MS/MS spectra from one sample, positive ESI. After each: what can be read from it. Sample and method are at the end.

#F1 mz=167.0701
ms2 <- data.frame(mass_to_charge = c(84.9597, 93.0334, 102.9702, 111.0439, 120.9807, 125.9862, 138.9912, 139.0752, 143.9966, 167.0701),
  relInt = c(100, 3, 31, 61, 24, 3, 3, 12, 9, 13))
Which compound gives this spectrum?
Ion formula C9H11O3+; adduct and structure open. Much of the strong signal is not assigned to this ion. Observed at 2.5 min.

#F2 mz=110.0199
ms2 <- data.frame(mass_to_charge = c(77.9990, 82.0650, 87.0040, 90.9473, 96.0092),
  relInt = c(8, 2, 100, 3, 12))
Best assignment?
Probably not a sample metabolite as such: magnesium adduct ion, MgC2H4N3O+. Estimated probability 0.92. Observed at 2.6 min.

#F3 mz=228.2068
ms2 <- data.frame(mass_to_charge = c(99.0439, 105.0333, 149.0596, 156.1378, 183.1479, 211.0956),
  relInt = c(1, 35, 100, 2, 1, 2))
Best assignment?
Best ion formula, uncertain: C12H26N3O+. This scan alone may not settle the call. Much of the strong signal is not assigned to this ion. Observed at 2.7 min.

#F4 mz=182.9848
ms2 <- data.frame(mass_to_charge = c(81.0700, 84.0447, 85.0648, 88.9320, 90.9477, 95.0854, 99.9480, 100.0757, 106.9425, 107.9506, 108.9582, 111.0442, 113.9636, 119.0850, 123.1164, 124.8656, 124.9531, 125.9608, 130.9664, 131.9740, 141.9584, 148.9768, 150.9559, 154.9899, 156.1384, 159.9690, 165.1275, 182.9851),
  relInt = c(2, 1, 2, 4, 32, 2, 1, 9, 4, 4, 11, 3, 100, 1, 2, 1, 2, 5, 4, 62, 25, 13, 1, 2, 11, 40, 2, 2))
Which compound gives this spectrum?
Reads as inorganic or metal-containing ion. Estimated probability 0.80. Observed at 2.8 min.

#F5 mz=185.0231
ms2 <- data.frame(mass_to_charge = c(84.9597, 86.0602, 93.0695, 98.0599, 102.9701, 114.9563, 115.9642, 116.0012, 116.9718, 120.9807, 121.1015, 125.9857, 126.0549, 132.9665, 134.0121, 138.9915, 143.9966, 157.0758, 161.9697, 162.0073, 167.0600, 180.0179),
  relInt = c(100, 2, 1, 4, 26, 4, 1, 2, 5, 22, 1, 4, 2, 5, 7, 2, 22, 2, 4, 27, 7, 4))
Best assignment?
Probably not a sample metabolite as such: calcium adduct ion, CaC5H9N2O3+. Estimated probability 0.93. Observed at 2.8 min.

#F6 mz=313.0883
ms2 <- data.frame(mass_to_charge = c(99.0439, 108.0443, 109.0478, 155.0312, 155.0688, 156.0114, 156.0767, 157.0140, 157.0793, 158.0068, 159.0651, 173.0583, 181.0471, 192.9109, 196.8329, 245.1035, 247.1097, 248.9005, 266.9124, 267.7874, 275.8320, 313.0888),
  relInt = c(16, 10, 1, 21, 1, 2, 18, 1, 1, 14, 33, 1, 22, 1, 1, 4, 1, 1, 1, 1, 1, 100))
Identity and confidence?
C12H18NaO8+; most likely C12H18O8 as [M+Na]+. No structure assigned. Estimated probability 0.76. Observed at 2.8 min.
Chance of each structure for C12H18O8 [M+Na]+: 17% 2-(3-acetyloxypropanoyloxy)ethyl 3-acetyloxypropanoate, CC(=O)OCCC(=O)OCCOC(=O)CCOC(C)=O; 13% COC(=O)CCC(=O)OCCOC(=O)CCC(=O)OC; 3% 2,3-diacetyloxypropyl 2-acetyloxypropanoate, CC(=O)OCC(COC(=O)C(C)OC(C)=O)OC(C)=O; 3% 2-(2-acetyloxypropanoyloxy)ethyl 2-acetyloxypropanoate, CC(=O)OC(C)C(=O)OCCOC(=O)C(C)OC(C)=O; 64% other
Peak assignments: 99.0439 = C5H7O2+; 155.0312 = C5H8NaO4+; 159.0651 = C7H11O4+; 181.0471 = C7H10NaO4+; 313.0888 = C12H18NaO8+ precursor

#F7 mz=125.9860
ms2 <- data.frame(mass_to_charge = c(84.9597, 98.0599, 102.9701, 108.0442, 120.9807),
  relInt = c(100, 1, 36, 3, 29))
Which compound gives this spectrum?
Probably not a sample metabolite as such: calcium adduct ion, CaC3H4NO2+. Estimated probability 0.65. Observed at 2.9 min.

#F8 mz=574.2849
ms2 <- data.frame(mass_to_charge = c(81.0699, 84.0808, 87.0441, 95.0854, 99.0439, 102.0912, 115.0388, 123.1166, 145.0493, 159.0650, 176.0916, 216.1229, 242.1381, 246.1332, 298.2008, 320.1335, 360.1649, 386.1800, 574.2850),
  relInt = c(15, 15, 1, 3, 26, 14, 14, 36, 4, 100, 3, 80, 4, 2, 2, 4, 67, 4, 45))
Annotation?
Best ion formula, uncertain: C27H44NO12+. Estimated probability 0.78. Observed at 2.9 min.
Peak assignments: 81.0699 = C6H9+; 84.0808 = C5H10N+; 99.0439 = C5H7O2+; 102.0912 = C5H12NO+; 115.0388 = C5H7O3+; 123.1166 = C9H15+; 159.0650 = C7H11O4+; 216.1229 = C10H18NO4+; 360.1649 = C16H26NO8+; 574.2850 = C27H44NO12+ precursor

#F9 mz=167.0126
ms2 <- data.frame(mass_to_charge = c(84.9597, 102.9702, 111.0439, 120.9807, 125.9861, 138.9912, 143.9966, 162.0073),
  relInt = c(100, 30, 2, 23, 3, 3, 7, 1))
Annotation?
Reads as inorganic or metal-containing ion. Estimated probability 0.80. Observed at 3.0 min.

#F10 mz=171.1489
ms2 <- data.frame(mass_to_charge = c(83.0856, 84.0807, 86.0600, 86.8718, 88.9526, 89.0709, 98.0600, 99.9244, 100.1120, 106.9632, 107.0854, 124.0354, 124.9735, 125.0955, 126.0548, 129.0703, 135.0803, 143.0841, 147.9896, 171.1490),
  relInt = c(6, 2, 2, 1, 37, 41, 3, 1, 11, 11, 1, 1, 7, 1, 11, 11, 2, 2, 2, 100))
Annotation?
C9H19N2O+; most likely C9H18N2O as [M+H]+. No structure assigned. Observed at 3.2 min.

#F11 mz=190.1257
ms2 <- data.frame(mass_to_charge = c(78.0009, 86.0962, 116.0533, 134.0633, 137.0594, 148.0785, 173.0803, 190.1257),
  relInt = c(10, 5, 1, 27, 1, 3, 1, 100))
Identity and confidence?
C9H20NOS+; most likely C9H19NOS as [M+H]+. No structure assigned. Estimated probability 0.87. Observed at 3.2 min.
Peak assignments: 78.0009 = CH4NOS+; 86.0962 = C5H12N+; 134.0633 = C5H12NOS+; 148.0785 = C6H14NOS+; 190.1257 = C9H20NOS+ precursor

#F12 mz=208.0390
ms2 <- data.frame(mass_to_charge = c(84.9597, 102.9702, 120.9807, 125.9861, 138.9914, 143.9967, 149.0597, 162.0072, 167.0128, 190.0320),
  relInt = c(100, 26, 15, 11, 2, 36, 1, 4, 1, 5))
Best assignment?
Probably not a sample metabolite as such: calcium adduct ion, CaC7H10N3O2+. Estimated probability 0.80. Observed at 3.3 min.

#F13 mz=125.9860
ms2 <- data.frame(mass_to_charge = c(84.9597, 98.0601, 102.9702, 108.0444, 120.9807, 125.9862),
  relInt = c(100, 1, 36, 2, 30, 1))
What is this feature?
Probably not a sample metabolite as such: calcium adduct ion, CaC3H4NO2+. Estimated probability 0.65. Observed at 3.4 min.

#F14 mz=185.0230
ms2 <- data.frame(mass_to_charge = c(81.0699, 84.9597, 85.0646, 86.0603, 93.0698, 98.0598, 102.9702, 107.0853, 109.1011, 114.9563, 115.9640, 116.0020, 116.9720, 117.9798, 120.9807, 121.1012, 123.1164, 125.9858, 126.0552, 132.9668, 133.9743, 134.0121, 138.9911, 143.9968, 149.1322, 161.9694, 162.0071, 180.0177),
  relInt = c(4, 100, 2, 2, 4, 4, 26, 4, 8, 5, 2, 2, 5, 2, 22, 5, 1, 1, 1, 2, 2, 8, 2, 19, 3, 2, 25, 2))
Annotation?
Probably not a sample metabolite as such: calcium adduct ion, CaC5H9N2O3+. Estimated probability 0.93. Observed at 3.5 min.

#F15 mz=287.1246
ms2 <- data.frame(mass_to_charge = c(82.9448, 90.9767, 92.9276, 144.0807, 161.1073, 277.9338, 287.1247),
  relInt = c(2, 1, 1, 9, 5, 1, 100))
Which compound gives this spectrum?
Ion formula C15H20NaO4+; adduct and structure open. This scan alone may not settle the call. Observed at 3.5 min.

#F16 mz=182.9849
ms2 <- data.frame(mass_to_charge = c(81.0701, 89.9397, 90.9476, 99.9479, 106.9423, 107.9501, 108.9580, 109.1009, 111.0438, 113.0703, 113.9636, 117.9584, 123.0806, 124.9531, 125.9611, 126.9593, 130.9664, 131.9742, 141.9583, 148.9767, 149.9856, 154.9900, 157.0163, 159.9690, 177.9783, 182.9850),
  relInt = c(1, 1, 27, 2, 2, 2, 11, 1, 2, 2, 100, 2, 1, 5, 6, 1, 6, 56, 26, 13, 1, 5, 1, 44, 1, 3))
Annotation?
Reads as inorganic or metal-containing ion. Estimated probability 0.80. Observed at 3.6 min.

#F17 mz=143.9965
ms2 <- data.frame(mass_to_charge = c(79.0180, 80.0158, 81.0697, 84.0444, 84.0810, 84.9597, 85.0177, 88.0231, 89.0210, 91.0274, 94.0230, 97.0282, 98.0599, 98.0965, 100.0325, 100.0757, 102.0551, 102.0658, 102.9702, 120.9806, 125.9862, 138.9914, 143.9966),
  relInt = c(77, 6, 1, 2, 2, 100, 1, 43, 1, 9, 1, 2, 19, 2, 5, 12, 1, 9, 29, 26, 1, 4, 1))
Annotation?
Probably not a sample metabolite as such: calcium adduct ion, CaC3H6NO3+. Estimated probability 0.58. Observed at 3.6 min.

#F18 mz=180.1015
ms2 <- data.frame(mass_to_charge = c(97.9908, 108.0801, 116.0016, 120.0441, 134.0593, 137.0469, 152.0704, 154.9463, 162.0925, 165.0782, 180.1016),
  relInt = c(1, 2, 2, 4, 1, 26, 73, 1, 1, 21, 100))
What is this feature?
Tentatively ethyl 4-(methylamino)benzoate, CCOC(=O)c1ccc(NC)cc1 (C10H13NO2, [M+H]+). Likely class: Benzene and substituted derivatives. Estimated probability 0.54. Observed at 3.7 min.
Chance of each structure for C10H13NO2 [M+H]+: 54% ethyl 4-(methylamino)benzoate, CCOC(=O)c1ccc(NC)cc1; 46% other
Peak assignments: 120.0441 = C7H6NO+; 137.0469 = C7H7NO2+•; 152.0704 = C8H10NO2+; 165.0782 = C9H11NO2+•; 180.1016 = C10H14NO2+ precursor

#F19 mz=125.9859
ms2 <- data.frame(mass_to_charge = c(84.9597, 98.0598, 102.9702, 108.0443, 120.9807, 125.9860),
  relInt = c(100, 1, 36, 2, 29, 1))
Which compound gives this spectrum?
Probably not a sample metabolite as such: calcium adduct ion, CaC3H4NO2+. Estimated probability 0.65. Observed at 3.8 min.

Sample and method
Source: Homo sapiens
MS platform: Q Exactive
This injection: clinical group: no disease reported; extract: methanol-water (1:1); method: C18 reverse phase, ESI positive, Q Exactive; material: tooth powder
Study: phase2 1000 teeth
Accession: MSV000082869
